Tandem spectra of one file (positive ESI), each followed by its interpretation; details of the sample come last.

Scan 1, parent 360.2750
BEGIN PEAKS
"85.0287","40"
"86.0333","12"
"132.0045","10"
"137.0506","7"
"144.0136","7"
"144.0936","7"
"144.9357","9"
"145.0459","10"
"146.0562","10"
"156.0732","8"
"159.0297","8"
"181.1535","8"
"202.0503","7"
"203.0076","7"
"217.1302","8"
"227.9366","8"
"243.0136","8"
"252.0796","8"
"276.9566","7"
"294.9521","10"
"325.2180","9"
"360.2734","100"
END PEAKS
Tentative composition C19H38NO5+. This scan alone may not settle the call. RT = 380 s

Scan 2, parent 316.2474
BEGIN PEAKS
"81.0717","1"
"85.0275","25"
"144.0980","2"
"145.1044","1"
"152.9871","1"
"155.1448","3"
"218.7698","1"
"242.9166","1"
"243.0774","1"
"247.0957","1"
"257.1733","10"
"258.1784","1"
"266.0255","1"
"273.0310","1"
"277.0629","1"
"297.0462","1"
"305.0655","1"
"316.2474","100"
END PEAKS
Tentative composition C17H34NO4+. Likely class: Fatty Acyls. This scan alone may not settle the call. RT = 380 s.
Annotated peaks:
m/z 316.2474 C17H34NO4+ (precursor)
m/z 257.1733 C14H25O4+
m/z 85.0275 C4H5O2+

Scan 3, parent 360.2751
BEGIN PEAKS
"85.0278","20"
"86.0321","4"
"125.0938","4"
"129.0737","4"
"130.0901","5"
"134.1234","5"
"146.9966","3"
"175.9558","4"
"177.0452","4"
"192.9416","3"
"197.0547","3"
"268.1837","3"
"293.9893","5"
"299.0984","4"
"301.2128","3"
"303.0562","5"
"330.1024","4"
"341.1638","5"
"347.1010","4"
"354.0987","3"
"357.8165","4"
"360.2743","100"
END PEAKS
Tentative composition C19H38NO5+. This scan alone may not settle the call. RT = 381 s

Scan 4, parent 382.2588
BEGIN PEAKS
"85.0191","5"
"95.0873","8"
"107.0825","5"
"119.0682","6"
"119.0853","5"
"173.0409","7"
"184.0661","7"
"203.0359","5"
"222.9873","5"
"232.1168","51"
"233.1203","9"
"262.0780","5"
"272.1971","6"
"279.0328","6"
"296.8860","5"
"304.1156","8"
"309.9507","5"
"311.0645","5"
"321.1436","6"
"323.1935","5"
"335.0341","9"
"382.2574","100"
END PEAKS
Tentative composition C21H36NO5+. This scan alone may not settle the call. RT = 381 s

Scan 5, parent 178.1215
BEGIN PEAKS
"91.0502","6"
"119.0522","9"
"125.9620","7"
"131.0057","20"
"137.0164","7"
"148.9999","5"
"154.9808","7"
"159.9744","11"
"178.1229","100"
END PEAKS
Tentative composition C11H16NO+. This scan alone may not settle the call. RT = 381 s

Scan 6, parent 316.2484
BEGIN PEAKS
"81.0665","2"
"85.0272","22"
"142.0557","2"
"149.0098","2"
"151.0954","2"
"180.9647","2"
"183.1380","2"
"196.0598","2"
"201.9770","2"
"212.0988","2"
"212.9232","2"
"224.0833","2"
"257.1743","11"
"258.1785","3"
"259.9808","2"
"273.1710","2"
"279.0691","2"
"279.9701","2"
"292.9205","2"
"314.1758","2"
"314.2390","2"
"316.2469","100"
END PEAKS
Tentative composition C17H34NO4+. Likely class: Fatty Acyls. RT = 381 s.
Annotated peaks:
m/z 316.2469 C17H34NO4+ (precursor)
m/z 257.1743 C14H25O4+
m/z 151.0954 C6H15O4+
m/z 85.0272 C4H5O2+

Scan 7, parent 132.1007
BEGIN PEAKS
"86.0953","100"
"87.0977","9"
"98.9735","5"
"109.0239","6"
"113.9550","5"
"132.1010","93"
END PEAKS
Tentatively Leucine, CC(C)CC(N)C(=O)O or a related isomer (C6H13NO2, [M+H]+). Likely class: Carboxylic acids and derivatives. This scan alone may not settle the call. RT = 389 s.
Candidates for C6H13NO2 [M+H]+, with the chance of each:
Leucine, CC(C)CC(N)C(=O)O 0.51
Isoleucine, CCC(C)C(N)C(=O)O 0.06
other 0.43
Annotated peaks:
m/z 132.1010 C6H14NO2+ (precursor)
m/z 86.0953 C5H12N+

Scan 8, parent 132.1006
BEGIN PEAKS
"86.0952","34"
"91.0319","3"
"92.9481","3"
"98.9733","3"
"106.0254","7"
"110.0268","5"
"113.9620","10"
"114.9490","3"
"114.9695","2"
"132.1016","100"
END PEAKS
Losses from the precursor: CH2O2 to 86.0952. Formula: undetermined. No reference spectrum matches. RT = 391 s

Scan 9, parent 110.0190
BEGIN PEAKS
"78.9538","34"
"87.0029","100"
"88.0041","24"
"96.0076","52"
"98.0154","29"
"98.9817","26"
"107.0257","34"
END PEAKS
Reads as magnesium adduct ion (MgC2H7O2Na+). This scan alone may not settle the call. RT = 395 s

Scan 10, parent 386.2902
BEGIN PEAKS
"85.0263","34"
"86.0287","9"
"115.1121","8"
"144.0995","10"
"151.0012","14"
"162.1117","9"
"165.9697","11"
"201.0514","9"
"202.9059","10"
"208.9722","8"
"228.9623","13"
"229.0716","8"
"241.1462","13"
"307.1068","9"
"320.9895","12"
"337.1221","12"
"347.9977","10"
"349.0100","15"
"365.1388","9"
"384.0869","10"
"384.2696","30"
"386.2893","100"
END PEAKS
Tentative composition C21H40NO5+. This scan alone may not settle the call. Some main peaks are unassigned, so the spectrum may be mixed. RT = 401 s

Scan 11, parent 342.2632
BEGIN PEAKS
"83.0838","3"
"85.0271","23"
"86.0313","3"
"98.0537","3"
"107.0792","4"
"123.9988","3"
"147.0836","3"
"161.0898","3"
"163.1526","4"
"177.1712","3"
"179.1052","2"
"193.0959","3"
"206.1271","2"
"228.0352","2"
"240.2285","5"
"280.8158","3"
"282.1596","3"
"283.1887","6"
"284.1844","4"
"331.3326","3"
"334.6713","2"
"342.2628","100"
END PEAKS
Tentative composition C19H36NO4+. RT = 401 s

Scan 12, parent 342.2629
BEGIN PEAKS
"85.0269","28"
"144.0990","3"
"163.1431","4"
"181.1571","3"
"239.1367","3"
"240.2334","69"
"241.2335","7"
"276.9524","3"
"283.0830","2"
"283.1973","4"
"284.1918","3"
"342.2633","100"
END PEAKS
Composition C19H36NO4+; not identified further. This scan alone may not settle the call. RT = 405 s

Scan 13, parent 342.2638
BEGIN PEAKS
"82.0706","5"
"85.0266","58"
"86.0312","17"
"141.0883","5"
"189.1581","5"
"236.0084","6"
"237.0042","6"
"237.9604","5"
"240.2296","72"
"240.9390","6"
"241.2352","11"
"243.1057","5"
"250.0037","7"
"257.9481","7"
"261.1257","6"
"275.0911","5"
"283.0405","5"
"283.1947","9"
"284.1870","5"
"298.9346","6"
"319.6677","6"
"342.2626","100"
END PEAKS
Composition C19H36NO4+; not identified further. This scan alone may not settle the call. RT = 406 s

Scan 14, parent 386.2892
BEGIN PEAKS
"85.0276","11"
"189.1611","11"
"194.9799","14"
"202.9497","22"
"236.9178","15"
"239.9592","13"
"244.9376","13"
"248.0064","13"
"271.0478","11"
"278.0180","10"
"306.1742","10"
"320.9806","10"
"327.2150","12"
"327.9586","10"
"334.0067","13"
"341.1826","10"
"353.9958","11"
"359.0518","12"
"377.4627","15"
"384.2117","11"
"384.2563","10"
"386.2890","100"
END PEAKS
Tentative composition C21H40NO5+. This scan alone may not settle the call. Some main peaks are unassigned, so the spectrum may be mixed. RT = 411 s

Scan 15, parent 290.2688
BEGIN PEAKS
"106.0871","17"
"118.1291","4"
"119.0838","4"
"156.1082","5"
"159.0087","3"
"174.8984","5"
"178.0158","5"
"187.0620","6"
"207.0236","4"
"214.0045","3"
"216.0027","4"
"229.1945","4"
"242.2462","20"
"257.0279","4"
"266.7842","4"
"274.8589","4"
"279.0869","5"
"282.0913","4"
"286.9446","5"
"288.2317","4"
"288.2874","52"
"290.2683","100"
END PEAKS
Tentative composition C16H36NO3+. This scan alone may not settle the call. RT = 411 s

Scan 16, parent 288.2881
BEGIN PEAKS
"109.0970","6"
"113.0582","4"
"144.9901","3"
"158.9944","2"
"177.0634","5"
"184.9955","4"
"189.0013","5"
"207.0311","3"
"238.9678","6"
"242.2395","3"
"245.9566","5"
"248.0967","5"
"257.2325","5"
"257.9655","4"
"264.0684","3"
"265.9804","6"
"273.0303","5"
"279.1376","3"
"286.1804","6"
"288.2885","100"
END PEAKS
Composition C17H38NO2+; not identified further. This scan alone may not settle the call. RT = 412 s

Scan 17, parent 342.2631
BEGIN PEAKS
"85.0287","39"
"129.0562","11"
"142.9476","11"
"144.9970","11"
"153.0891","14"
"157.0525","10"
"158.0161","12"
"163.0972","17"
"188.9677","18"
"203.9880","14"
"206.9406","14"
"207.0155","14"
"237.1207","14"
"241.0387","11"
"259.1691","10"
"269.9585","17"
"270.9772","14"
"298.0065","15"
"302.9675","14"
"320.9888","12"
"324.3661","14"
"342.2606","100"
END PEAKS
Tentative composition C19H36NO4+. RT = 413 s

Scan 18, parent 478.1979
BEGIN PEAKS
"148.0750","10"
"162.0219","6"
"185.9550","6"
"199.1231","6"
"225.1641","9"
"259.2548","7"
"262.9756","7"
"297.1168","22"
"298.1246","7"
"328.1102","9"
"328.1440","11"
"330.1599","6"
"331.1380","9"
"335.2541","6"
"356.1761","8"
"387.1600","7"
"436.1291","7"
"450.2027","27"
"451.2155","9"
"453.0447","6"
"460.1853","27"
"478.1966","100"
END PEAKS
Tentative composition C26H28N3O6+. This scan alone may not settle the call. RT = 415 s

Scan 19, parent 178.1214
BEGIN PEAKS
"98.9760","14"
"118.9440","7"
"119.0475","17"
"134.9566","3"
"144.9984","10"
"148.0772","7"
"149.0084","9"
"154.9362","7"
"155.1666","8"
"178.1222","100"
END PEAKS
Tentative composition C11H16NO+. This scan alone may not settle the call. RT = 415 s

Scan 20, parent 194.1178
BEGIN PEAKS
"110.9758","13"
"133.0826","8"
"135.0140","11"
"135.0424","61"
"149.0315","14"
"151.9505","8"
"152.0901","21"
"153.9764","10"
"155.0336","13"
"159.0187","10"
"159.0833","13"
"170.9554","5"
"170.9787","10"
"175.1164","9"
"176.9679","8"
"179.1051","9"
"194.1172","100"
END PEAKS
Composition C11H16NO2+; not identified further. This scan alone may not settle the call. RT = 415 s

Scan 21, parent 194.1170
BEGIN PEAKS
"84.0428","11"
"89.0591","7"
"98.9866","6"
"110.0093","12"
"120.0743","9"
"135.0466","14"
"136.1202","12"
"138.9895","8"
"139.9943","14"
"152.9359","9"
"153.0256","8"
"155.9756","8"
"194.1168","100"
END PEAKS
Tentative composition C11H16NO2+. RT = 416 s

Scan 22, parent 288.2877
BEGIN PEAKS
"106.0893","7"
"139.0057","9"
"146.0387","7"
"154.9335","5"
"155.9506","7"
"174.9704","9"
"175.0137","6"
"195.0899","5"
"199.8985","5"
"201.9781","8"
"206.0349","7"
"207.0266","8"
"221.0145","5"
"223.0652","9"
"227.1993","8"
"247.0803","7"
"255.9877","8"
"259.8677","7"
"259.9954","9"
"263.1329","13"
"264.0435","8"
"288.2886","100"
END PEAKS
Tentative composition C17H38NO2+. This scan alone may not settle the call. RT = 422 s

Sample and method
Sample origin: Mus musculus
Acquired on: maXis
Health: autism spectrum disorder model
Study: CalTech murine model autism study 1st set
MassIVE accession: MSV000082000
